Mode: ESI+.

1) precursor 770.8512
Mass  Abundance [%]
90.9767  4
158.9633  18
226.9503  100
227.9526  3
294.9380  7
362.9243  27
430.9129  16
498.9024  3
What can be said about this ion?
Probably not a sample metabolite as such: salt cluster ion, C11H7O18F6Na10+. This scan alone may not settle the call. RT = 12.2 min

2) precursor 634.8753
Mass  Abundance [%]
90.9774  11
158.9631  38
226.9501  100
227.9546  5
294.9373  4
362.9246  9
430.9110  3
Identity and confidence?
Likely inorganic or metal-containing ion. RT = 12.2 min

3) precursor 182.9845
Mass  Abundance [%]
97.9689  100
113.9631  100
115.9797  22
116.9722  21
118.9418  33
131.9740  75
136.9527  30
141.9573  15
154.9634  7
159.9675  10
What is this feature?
Likely inorganic or metal-containing ion. RT = 12.5 min

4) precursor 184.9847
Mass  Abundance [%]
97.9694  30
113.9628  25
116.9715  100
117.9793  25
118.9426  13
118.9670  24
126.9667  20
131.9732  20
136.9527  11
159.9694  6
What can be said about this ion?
Likely inorganic or metal-containing ion. RT = 12.3 min

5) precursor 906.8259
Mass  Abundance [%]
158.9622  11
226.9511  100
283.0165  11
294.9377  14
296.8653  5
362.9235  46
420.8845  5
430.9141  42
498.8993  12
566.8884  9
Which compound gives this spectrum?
Probably not a sample metabolite as such: salt cluster ion, C13H13O26Na14+. RT = 12.2 min

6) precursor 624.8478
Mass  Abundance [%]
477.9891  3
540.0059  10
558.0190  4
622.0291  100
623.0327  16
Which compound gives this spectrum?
Likely inorganic or metal-containing ion. This scan alone may not settle the call. RT = 12.1 min

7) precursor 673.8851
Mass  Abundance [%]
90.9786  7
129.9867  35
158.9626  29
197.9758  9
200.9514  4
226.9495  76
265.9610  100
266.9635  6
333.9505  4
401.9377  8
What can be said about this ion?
Likely inorganic or metal-containing ion. RT = 11.9 min

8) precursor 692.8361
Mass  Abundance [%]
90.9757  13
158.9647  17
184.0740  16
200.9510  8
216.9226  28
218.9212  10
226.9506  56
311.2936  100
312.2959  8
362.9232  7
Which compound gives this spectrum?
Likely inorganic or metal-containing ion. This scan alone may not settle the call. RT = 12.1 min

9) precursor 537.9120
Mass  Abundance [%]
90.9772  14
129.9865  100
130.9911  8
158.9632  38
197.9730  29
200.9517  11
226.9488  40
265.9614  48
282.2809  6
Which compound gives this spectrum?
Likely inorganic or metal-containing ion. RT = 12.0 min

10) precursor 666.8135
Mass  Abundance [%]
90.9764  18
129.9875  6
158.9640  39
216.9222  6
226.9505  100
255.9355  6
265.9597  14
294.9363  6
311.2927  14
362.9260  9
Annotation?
Likely inorganic or metal-containing ion. RT = 11.9 min

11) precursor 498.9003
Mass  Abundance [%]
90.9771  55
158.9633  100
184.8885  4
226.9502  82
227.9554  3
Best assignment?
Probably not a sample metabolite as such: salt cluster ion, C7H3O10F6Na6+. RT = 12.2 min

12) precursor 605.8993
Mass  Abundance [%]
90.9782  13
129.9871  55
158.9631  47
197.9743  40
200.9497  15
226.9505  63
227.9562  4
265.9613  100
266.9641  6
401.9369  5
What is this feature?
Likely inorganic or metal-containing ion. RT = 11.9 min

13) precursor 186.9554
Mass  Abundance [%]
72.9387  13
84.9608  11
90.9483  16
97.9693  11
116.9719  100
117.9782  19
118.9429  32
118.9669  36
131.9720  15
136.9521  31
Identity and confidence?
Likely inorganic or metal-containing ion. RT = 12.4 min

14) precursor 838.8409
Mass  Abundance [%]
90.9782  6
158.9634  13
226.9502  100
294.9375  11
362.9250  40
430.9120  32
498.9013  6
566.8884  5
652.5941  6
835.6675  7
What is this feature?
Probably not a sample metabolite as such: salt cluster ion, C12H8O20F6Na11+. RT = 12.2 min

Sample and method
Organism or sample type: Mus musculus
MS platform: impact
Preparation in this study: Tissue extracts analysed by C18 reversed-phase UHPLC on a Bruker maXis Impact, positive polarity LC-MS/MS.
Treatment: GBS colonization
Method: C18 RP-UHPLC positive maXis Impact
Material: vagina
MassIVE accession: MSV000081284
